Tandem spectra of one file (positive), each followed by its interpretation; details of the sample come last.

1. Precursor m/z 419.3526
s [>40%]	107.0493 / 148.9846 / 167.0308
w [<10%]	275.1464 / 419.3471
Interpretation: Best ion formula, uncertain: C27H47O3+. Some main peaks are unassigned, so the spectrum may be mixed. RT 23.3 min.

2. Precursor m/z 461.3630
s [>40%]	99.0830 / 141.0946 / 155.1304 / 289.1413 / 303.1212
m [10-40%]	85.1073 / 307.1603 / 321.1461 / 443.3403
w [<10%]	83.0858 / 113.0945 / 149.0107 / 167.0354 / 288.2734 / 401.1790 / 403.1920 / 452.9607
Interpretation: Composition C29H49O4+; not identified further. This scan alone may not settle the call. Some main peaks are unassigned, so the spectrum may be mixed. RT 22.9 min.

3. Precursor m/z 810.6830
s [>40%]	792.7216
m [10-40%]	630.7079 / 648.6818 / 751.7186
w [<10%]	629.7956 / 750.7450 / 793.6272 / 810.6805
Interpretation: Best ion formula, uncertain: C48H92NO8+. This scan alone may not settle the call. Some main peaks are unassigned, so the spectrum may be mixed. RT 23.3 min.

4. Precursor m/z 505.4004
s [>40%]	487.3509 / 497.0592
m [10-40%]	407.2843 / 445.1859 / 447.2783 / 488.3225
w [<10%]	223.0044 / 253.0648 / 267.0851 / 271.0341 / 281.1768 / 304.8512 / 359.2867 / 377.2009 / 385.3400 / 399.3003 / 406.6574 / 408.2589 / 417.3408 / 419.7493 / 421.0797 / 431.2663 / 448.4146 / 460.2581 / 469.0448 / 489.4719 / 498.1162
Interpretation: Best ion formula, uncertain: C30H53N2O4+. This scan alone may not settle the call. Some main peaks are unassigned, so the spectrum may be mixed. RT 24.2 min.

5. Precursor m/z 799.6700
s [>40%]	184.0171 [C7H7NO3P+]
m [10-40%]	781.6971
w [<10%]	658.6087
Interpretation: C46H92N2O6P+; most likely C46H91N2O6P as [M+H]+. No structure assigned. This scan alone may not settle the call. RT 22.8 min.

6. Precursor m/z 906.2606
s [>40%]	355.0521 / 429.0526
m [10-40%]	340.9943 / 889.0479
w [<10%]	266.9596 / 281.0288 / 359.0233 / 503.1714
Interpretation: Likely siloxane background ion. This scan alone may not settle the call. RT 24.2 min.

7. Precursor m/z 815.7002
s [>40%]	184.0753 [C12H10NO+]
m [10-40%]	797.7839
Interpretation: C47H96N2O6P+; most likely C47H95N2O6P as [M+H]+. No structure assigned. RT 23.4 min.

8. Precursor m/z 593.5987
s [>40%]	310.3111 [C20H40NO+] / 327.3379 [C20H43N2O+]
m [10-40%]	309.3275 [C20H41N2+]
Interpretation: [M+H]+ of C38H76N2O2; probably CCCCCCCCCCCCCCCCCC(=O)NCCNC(=O)CCCCCCCCCCCCCCCCC or a near isomer. RT 23.9 min.
Candidates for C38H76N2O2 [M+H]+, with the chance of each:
- CCCCCCCCCCCCCCCCCC(=O)NCCNC(=O)CCCCCCCCCCCCCCCCC, p=0.75
- other, p=0.25

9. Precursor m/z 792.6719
s [>40%]	264.2779 / 612.6098 [C42H78NO+]
m [10-40%]	614.6279 / 630.6382
w [<10%]	600.6340
Interpretation: Tentatively the lipid HexCer 42:2;O2 (C48H91NO8, [M+H-H2O]+). This scan alone may not settle the call. RT 23.3 min.

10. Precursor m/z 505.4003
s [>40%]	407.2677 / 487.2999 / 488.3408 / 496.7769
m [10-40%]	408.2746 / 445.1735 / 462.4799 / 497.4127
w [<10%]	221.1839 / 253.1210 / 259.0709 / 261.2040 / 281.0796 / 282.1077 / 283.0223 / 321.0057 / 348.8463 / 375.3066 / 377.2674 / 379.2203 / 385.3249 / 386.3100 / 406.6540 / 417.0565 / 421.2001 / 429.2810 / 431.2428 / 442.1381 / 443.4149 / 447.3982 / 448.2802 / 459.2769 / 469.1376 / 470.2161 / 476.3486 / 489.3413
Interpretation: Best ion formula, uncertain: C30H53N2O4+. This scan alone may not settle the call. RT 22.8 min.

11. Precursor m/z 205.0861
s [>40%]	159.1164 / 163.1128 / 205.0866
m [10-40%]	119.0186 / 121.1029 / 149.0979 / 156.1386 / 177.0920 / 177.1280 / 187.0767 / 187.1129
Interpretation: Best ion formula, uncertain: C12H13O3+. This scan alone may not settle the call. RT 22.8 min.

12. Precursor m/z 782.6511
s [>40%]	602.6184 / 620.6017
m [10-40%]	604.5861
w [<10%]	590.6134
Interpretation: Best ion formula, uncertain: C46H88NO8+. RT 23.1 min.

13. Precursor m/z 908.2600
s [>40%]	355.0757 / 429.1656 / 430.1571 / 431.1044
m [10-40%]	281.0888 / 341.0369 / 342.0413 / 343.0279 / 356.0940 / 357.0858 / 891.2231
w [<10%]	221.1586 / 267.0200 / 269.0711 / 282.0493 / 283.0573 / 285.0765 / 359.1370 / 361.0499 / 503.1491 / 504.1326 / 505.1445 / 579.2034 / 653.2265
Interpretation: Likely siloxane background ion. This scan alone may not settle the call. RT 24.0 min.

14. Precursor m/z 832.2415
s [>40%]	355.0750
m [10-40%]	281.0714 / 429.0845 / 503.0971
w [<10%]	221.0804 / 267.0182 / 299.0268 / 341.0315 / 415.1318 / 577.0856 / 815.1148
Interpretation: Likely siloxane background ion. This scan alone may not settle the call. RT 23.4 min.

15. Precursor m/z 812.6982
s [>40%]	632.6349 [C42H82NO2+]
m [10-40%]	184.0736 [C9H12O4+•] / 284.2952 [C18H38NO+]
w [<10%]	266.2850 [C18H36N+] / 302.3047 / 614.6234 [C42H80NO+] / 629.6058 / 794.6890 [C48H92NO7+ (loss of H2O)]
Interpretation: Tentatively the lipid HexCer 42:1;O2 (C48H93NO8, [M+H]+). RT 23.6 min.

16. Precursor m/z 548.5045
s [>40%]	107.0492 [C7H7O+] / 149.0601 [C9H9O2+]
m [10-40%]	163.1121 [C11H15O+] / 167.0709 [C9H11O3+]
w [<10%]	219.1744
Interpretation: [M+NH4]+ of C35H62O3; probably Irganox 1076, CCCCCCCCCCCCCCCCCCOC(=O)CCc1cc(C(C)(C)C)c(O)c(C(C)(C)C)c1 or a near isomer. Class: Fatty Acyls. RT 23.2 min.
Candidates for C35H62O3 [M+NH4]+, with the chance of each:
- Irganox 1076, CCCCCCCCCCCCCCCCCCOC(=O)CCc1cc(C(C)(C)C)c(O)c(C(C)(C)C)c1, p=0.81
- other, p=0.19

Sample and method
Source: Homo sapiens
MS platform: LTQ Velos ETD
Method: lipidomics LC-MS/MS positive mode
Clinical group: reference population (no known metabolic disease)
Material: cerebrospinal fluid
Title: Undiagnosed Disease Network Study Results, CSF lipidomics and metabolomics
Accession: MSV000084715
